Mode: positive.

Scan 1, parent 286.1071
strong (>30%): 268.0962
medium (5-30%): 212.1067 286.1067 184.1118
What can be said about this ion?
[M+H]+ of C16H15NO4, probably Coumarin 343, O=C(O)c1cc2cc3c4c(c2oc1=O)CCCN4CCC3. Likely class: Coumarins and derivatives. Confidence 0.81. It comes off at 397 s.
Annotated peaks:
- 286.1067 = C16H16NO4+ (precursor)
- 268.0962 = C16H14NO3+ (loss of H2O)
- 212.1067 = C14H14NO+ (loss of C2H2O3)
- 184.1118 = C13H14N+ (loss of C3H2O4)
Structure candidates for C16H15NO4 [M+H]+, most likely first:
- Coumarin 343, O=C(O)c1cc2cc3c4c(c2oc1=O)CCCN4CCC3 0.81
- none of these 0.19

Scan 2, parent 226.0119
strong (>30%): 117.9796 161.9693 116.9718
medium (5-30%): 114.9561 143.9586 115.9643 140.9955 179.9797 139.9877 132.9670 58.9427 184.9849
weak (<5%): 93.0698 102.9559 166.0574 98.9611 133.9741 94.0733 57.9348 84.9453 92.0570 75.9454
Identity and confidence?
Likely inorganic or metal-containing ion. Confidence 0.80. It comes off at 397 s.

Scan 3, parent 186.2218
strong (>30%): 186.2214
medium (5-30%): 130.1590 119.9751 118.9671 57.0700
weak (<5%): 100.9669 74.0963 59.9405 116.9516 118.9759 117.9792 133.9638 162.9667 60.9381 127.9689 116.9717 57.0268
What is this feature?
The ion is C12H28N+. It comes off at 392 s.

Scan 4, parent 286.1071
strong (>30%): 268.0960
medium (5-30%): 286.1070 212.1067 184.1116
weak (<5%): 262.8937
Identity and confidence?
[M+H]+ of C16H15NO4, probably Coumarin 343, O=C(O)c1cc2cc3c4c(c2oc1=O)CCCN4CCC3. Confidence 0.81. It comes off at 386 s.
Annotated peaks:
- 286.1070 = C16H16NO4+ (precursor)
- 268.0960 = C16H14NO3+ (loss of H2O)
- 212.1067 = C14H14NO+ (loss of C2H2O3)
- 184.1116 = C13H14N+ (loss of C3H2O4)
Structure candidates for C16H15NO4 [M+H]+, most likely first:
- Coumarin 343, O=C(O)c1cc2cc3c4c(c2oc1=O)CCCN4CCC3 0.81
- none of these 0.19

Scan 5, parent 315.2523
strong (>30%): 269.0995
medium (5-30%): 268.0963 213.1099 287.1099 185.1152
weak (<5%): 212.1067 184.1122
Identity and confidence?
The ion is C18H35O4+. This scan alone may not settle the call. Much of the strong signal is not assigned to this ion. It comes off at 393 s.

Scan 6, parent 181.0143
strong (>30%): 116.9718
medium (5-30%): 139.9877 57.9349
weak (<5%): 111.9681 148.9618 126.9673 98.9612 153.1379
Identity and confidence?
Likely inorganic or metal-containing ion. Confidence 0.80. It comes off at 389 s.

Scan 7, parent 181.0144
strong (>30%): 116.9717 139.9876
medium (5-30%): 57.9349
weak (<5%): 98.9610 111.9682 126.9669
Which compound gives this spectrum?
Likely inorganic or metal-containing ion. Confidence 0.80. It comes off at 385 s.

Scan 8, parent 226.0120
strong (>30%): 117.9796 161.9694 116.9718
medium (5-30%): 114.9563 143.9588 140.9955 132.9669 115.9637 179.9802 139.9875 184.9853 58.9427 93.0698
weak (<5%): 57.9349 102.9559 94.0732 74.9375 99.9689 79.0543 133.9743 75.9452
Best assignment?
Likely inorganic or metal-containing ion. Confidence 0.80. It comes off at 393 s.

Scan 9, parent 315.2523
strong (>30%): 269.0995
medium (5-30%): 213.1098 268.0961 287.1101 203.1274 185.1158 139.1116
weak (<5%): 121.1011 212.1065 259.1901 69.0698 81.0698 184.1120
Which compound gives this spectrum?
The ion is C18H35O4+. This scan alone may not settle the call. Much of the strong signal is not assigned to this ion. It comes off at 397 s.

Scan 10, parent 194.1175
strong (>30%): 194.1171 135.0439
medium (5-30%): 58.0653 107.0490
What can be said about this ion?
Tentatively (4-carboxyphenyl)methyl-trimethylazanium, C[N+](C)(C)Cc1ccc(C(=O)O)cc1 (C11H16NO2, [M]+). Confidence 0.58. It comes off at 384 s.
Annotated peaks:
- 194.1171 = C11H16NO2+ (precursor)
- 135.0439 = C8H7O2+ (loss of C3H9N)
- 107.0490 = C7H7O+ (loss of C4H9NO)
- 58.0653 = C3H8N+ (loss of C8H8O2)
Structure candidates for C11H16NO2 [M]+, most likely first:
- (4-carboxyphenyl)methyl-trimethylazanium, C[N+](C)(C)Cc1ccc(C(=O)O)cc1 0.58
- (3-carboxyphenyl)methyl-trimethylazanium, C[N+](C)(C)Cc1cccc(C(=O)O)c1 0.06
- none of these 0.36

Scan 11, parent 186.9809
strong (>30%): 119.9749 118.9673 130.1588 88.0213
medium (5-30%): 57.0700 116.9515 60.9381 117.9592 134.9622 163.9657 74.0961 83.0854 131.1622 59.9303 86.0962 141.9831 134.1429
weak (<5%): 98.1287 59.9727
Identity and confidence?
Likely inorganic or metal-containing ion. Confidence 0.80. It comes off at 394 s.

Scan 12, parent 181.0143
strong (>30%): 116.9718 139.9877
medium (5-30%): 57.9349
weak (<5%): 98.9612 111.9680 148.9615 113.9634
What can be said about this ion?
Likely inorganic or metal-containing ion. Confidence 0.80. It comes off at 397 s.

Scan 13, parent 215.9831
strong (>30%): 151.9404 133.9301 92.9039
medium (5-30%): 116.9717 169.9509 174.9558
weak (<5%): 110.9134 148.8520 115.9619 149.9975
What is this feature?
Likely inorganic or metal-containing ion. Confidence 0.80. It comes off at 395 s.

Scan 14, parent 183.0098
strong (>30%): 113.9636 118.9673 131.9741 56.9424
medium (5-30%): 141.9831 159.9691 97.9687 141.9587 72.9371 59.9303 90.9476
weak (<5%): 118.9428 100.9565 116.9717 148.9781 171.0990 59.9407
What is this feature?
Likely inorganic or metal-containing ion. Confidence 0.80. It comes off at 394 s.

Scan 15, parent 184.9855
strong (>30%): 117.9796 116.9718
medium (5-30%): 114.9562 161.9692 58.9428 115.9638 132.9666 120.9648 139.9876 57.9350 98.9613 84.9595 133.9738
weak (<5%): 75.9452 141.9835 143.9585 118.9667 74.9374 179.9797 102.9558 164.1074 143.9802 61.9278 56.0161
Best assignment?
Likely inorganic or metal-containing ion. Confidence 0.80. It comes off at 395 s.

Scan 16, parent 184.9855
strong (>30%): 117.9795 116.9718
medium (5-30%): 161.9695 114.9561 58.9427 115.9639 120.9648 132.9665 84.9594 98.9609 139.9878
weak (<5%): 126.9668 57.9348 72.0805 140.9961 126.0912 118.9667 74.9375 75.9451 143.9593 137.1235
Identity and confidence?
Likely inorganic or metal-containing ion. Confidence 0.80. It comes off at 386 s.

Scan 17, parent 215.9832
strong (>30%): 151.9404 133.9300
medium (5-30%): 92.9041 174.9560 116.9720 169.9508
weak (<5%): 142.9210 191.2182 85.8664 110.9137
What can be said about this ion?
Likely inorganic or metal-containing ion. Confidence 0.80. It comes off at 398 s.

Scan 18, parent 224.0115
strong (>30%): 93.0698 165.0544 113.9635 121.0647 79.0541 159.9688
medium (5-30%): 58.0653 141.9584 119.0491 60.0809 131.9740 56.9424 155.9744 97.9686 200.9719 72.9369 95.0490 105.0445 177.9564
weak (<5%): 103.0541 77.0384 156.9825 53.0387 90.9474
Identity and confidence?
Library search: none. No formula scored well. Small ions: 105.0445 C6H5N2+. It comes off at 398 s.

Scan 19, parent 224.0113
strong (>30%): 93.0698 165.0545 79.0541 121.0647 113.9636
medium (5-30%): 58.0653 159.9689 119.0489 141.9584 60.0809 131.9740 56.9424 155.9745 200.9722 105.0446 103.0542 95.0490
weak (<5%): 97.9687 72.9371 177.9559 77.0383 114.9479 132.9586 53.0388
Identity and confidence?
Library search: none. No formula scored well. Small ions: 105.0446 C6H5N2+, 103.0542 C8H7+. It comes off at 394 s.

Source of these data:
Instrument: Q Exactive
Run type: pooled QC
Project: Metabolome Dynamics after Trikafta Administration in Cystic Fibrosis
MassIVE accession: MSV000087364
